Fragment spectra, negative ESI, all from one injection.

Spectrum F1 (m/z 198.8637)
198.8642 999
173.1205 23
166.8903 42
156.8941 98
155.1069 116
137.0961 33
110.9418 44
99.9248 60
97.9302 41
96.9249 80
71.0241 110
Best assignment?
Likely inorganic or metal-containing ion. Estimated probability 0.80. The spectrum may be mixed. RT = 10.0 min Energy setting: 21.5.

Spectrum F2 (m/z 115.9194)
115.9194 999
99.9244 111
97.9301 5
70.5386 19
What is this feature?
Likely inorganic or metal-containing ion. A better scan would help confirm this. Estimated probability 0.78. RT = 10.2 min Energy setting: 21.5.

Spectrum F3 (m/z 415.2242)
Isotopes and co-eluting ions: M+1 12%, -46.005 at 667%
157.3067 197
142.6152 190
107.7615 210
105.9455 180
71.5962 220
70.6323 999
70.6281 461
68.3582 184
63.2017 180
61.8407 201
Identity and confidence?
Tentative composition C23H31N2O5-. This ion alone may not settle the call. Some main peaks are unassigned, so the spectrum may be mixed. RT = 10.1 min Energy setting: 21.5.

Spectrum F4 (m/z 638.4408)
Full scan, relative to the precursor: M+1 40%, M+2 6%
578.4194 999 C30H61NO7P-
353.3427 283 C23H45O2-
224.0687 21
Best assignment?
The ion is C32H65NO9P-. Class: Glycerophospholipids. Estimated probability 1.00. RT = 10.2 min Energy setting: 21.5.

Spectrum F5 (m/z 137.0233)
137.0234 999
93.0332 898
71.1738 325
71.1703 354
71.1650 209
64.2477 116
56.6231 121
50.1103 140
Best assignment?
Likely inorganic or metal-containing ion. A better scan would help confirm this. Estimated probability 0.78. RT = 10.1 min Energy setting: 21.5.

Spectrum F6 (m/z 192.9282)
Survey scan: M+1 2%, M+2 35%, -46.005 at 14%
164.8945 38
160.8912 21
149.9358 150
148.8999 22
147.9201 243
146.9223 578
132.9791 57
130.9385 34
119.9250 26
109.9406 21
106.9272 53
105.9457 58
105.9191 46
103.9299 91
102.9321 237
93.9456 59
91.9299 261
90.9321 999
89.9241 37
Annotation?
Likely inorganic or metal-containing ion. Estimated probability 0.80. RT = 10.1 min Energy setting: 21.5.

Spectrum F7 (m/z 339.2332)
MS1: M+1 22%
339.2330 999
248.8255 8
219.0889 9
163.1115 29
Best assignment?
Tentative composition C23H31O2-. RT = 10.2 min Energy setting: 21.5.

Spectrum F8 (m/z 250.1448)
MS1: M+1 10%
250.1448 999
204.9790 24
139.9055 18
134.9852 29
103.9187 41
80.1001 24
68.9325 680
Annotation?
Likely inorganic or metal-containing ion. A better scan would help confirm this. Estimated probability 0.78. RT = 10.1 min Energy setting: 21.5.

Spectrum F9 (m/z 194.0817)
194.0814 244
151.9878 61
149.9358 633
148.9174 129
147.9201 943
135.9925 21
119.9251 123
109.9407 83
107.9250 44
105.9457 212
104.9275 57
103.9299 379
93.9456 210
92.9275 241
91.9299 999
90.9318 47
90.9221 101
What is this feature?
Likely inorganic or metal-containing ion. Estimated probability 0.80. The spectrum may be mixed. RT = 10.1 min Energy setting: 21.5.

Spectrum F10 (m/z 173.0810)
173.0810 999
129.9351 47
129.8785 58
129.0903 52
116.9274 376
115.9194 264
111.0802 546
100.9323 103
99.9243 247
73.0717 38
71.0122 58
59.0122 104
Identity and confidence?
Likely inorganic or metal-containing ion. A better scan would help confirm this. Estimated probability 0.78. RT = 10.0 min Energy setting: 21.5.

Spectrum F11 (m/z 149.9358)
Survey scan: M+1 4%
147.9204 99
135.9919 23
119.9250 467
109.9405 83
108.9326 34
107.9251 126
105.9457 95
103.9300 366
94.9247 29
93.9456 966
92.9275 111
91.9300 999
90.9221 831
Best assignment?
Likely inorganic or metal-containing ion. Estimated probability 0.80. RT = 10.1 min Energy setting: 21.5.

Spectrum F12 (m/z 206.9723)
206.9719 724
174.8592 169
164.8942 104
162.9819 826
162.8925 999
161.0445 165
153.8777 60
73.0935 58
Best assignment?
Likely inorganic or metal-containing ion. Estimated probability 0.80. The spectrum may be mixed. RT = 10.1 min Energy setting: 21.5.

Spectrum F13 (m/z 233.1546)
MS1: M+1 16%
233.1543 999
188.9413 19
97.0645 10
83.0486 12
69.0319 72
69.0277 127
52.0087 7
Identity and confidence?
Tentative composition C15H21O2-. This ion alone may not settle the call. RT = 10.1 min Energy setting: 21.5.

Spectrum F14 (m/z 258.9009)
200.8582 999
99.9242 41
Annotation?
Likely inorganic or metal-containing ion. A better scan would help confirm this. Estimated probability 0.78. RT = 10.1 min Energy setting: 21.5.

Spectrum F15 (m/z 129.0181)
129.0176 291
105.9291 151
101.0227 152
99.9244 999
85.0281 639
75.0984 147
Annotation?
Likely inorganic or metal-containing ion. A better scan would help confirm this. Estimated probability 0.78. The spectrum may be mixed. RT = 10.0 min Energy setting: 21.5.

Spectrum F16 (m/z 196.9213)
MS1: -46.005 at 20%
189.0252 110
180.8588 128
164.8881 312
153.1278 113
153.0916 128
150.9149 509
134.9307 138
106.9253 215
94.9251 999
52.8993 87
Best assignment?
Likely inorganic or metal-containing ion. Estimated probability 0.80. RT = 10.1 min Energy setting: 21.5.

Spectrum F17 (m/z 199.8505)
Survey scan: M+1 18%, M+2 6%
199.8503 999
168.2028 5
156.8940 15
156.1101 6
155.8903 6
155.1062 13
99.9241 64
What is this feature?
Likely inorganic or metal-containing ion. Estimated probability 0.80. RT = 10.0 min Energy setting: 21.5.

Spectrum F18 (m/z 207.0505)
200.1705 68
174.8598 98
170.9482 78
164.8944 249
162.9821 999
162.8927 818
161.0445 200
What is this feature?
Likely inorganic or metal-containing ion. Estimated probability 0.80. The spectrum may be mixed. RT = 10.1 min Energy setting: 21.5.

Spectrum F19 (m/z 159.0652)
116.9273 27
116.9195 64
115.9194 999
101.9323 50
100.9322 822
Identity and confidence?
Likely inorganic or metal-containing ion. Estimated probability 0.80. The spectrum may be mixed. RT = 10.0 min Energy setting: 21.5.

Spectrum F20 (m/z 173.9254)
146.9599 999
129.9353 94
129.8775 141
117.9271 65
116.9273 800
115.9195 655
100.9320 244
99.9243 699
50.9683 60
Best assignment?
Likely inorganic or metal-containing ion. Estimated probability 0.80. RT = 10.1 min Energy setting: 21.5.

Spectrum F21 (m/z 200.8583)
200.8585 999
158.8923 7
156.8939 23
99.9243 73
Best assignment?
Likely inorganic or metal-containing ion. Estimated probability 0.80. RT = 10.0 min Energy setting: 21.5.

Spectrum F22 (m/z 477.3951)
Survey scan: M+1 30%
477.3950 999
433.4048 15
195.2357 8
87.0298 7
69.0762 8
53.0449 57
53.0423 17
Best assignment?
Tentative composition C30H53O4-. RT = 10.1 min Energy setting: 21.5.

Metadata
Source: Solanum lycopersicum
MS platform: Thermo Q Exactive Plus Orbitrap
Run details: method: C30 reversed phase, negative mode; material: roots; treatment: hypoxia (48 h waterlogging); strain: Moneymaker; extract: isopropanol/chloroform/methanol lipid extraction; chromatography: Reversed phase; Thermo Accucore C30 (150 x 2.1mm,2.6um)
Study: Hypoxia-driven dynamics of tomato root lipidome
